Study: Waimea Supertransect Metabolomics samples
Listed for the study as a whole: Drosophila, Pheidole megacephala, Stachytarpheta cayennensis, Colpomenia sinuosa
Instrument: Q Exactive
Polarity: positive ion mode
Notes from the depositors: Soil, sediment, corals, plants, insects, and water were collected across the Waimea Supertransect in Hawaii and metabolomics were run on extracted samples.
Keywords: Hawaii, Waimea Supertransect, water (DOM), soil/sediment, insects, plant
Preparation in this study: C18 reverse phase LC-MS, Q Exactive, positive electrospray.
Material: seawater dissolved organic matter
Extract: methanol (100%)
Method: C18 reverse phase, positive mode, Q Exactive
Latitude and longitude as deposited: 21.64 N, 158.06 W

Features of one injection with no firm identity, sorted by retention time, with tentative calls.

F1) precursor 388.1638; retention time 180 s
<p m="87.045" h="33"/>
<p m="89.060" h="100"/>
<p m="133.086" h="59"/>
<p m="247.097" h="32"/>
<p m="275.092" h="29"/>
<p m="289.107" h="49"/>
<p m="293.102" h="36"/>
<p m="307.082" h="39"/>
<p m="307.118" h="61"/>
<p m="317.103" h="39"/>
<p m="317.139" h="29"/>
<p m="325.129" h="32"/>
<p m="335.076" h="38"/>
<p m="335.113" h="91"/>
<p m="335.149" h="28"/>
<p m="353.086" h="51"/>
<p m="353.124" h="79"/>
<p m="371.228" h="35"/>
Likely metal adduct ion. Estimated probability 0.63.

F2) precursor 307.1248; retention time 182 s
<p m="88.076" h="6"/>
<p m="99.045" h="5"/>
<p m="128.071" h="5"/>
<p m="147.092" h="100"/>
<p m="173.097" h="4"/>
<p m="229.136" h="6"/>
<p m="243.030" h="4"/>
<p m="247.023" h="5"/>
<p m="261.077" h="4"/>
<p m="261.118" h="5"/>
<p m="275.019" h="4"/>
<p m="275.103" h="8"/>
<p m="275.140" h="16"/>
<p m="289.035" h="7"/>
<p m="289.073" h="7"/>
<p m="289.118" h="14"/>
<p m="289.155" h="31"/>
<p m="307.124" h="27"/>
Small ions: 147.092 C9H11N2+, 99.045 C5H7O2+, 88.076 C4H10NO+.

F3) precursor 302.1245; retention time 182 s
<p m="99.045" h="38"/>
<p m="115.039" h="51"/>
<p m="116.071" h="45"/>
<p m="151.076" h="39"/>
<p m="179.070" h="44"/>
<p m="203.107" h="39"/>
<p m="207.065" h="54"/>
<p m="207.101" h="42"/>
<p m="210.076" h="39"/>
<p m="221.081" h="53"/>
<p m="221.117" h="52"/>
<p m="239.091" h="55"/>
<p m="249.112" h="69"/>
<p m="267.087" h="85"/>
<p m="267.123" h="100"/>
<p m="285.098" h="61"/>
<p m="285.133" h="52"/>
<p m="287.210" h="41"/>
Ion formula probably C13H20NO7+. A better scan would help confirm this. Estimated probability 0.54.
Peak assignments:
99.045 C5H7O2+
115.039 C5H7O3+
151.076 C9H11O2+
179.070 C10H11O3+
207.065 C11H11O4+ (C2H9NO3 lost)
207.101 C12H15O3+ (CH5NO4 lost)
210.076 C10H12NO4+ (C3H8O3 lost)
221.081 C12H13O4+ (CH7NO3 lost)
239.091 C12H15O5+ (CH5NO2 lost)
267.087 C13H15O6+ (H2O + NH3 lost)
285.098 C13H17O7+ (NH3 lost)

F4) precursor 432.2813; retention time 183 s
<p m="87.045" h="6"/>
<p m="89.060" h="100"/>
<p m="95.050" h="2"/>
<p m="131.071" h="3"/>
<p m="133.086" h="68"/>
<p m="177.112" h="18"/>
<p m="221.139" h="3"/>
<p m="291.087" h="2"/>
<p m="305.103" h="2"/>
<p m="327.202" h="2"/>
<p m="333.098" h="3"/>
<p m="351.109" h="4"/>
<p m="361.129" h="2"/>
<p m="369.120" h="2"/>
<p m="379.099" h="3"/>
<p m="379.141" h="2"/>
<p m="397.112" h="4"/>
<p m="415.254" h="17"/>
[M+NH4]+ of C18H38O10, probably Nonaethylene glycol, OCCOCCOCCOCCOCCOCCOCCOCCOCCO. Class: Organooxygen compounds. Estimated probability 0.86.
Possible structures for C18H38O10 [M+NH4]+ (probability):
Nonaethylene glycol, OCCOCCOCCOCCOCCOCCOCCOCCOCCO (0.86)
none of these (0.14)
Peak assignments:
87.045 C4H7O2+
89.060 C4H9O2+
133.086 C6H13O3+
177.112 C8H17O4+
415.254 C18H39O10+ (NH3 lost)

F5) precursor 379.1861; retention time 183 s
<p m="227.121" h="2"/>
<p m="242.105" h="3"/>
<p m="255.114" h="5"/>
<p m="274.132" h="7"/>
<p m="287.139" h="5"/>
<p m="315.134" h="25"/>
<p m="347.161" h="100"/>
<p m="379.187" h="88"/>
C19H27N2O6+; most likely C19H26N2O6 as [M+H]+. No structure assigned. Estimated probability 0.88.
Peak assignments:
287.139 C16H19N2O3+ (C3H8O3 lost)
315.134 C17H19N2O4+ (C2H8O2 lost)
347.161 C18H23N2O5+ (CH4O lost)
379.187 C19H27N2O6+ (precursor)

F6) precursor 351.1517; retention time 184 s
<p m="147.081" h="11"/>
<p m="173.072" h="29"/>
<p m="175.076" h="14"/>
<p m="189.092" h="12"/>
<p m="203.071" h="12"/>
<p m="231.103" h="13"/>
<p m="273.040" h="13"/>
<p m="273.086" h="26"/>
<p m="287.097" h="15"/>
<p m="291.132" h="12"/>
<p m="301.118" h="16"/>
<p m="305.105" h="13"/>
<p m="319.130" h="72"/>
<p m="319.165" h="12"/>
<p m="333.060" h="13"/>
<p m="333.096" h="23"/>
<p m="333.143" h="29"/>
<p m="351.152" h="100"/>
Mass differences fit H2O to 333.143, C2H4O2 to 291.132.

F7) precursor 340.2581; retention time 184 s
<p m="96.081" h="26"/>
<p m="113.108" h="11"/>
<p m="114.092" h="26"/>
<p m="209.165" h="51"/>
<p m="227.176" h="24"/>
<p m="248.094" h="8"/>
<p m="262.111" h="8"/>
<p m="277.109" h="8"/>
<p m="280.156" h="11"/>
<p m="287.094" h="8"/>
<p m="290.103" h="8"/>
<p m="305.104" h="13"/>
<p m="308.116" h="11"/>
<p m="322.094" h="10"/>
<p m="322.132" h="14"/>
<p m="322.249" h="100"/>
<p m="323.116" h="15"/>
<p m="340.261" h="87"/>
[M+H]+ of C18H33N3O3; best candidate, uncertain: O=C1CCCCCNC(=O)CCCCCNC(=O)CCCCCN1. Estimated probability 0.64.
Possible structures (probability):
O=C1CCCCCNC(=O)CCCCCNC(=O)CCCCCN1 as [M+H]+ (0.64)
6-[6-(6-aminohexanoylamino)hexanoylamino]hexanoic acid, NCCCCCC(=O)NCCCCCC(=O)NCCCCCC(=O)O as [M+H-H2O]+ (0.03)
none of these (0.33)
Peak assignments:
96.081 C6H10N+
113.108 C6H13N2+
114.092 C6H12NO+
209.165 C12H21N2O+
227.176 C12H23N2O2+
322.249 C18H32N3O2+ (H2O lost)
340.261 C18H34N3O3+ (precursor)

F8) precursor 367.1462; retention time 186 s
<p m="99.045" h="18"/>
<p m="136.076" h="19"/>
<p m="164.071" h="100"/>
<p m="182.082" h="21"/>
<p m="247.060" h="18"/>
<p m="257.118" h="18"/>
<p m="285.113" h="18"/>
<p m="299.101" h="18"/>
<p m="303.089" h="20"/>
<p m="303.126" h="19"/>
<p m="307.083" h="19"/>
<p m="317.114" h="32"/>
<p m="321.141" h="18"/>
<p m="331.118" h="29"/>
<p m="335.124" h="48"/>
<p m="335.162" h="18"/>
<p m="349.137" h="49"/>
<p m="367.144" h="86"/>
Mass differences fit H2O to 349.137, CH2O2 to 321.141. Small ions: 136.076 C8H10NO+, 99.045 C5H7O2+. Commonly read as 136.076 (tyrosine immonium), though other structures fit. Ranked ion formulas (unconfirmed): C15H24N2NaO7+ 0.29.
